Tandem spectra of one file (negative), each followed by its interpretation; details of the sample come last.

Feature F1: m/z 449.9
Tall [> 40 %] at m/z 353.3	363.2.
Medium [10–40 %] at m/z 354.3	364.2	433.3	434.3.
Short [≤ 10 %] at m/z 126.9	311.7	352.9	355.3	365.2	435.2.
Likely multiply charged ion. Another ion of the same compound would help confirm this. The spectrum may be mixed. Elutes at 11.2 min.

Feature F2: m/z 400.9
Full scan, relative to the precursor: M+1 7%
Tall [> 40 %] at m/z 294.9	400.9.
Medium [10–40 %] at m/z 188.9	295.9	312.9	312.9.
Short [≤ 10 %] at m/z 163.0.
Likely inorganic or metal-containing ion. A better scan would help confirm this. Elutes at 12.0 min.

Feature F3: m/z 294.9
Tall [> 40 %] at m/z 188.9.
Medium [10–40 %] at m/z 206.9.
Likely inorganic or metal-containing ion. A better scan would help confirm this. Elutes at 14.9 min.

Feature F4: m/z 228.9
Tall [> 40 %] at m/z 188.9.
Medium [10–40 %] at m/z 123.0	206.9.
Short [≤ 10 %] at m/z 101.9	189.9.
Likely inorganic or metal-containing ion. A better scan would help confirm this. Elutes at 15.0 min.

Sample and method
Organism: Asparagopsis taxiformis
Instrument: Bruker timsTOF
Sampling year: 2021
Time: Fall
Material: gametophyte thalli
Run details: month: 10; site: Rosh Hanikra
Study: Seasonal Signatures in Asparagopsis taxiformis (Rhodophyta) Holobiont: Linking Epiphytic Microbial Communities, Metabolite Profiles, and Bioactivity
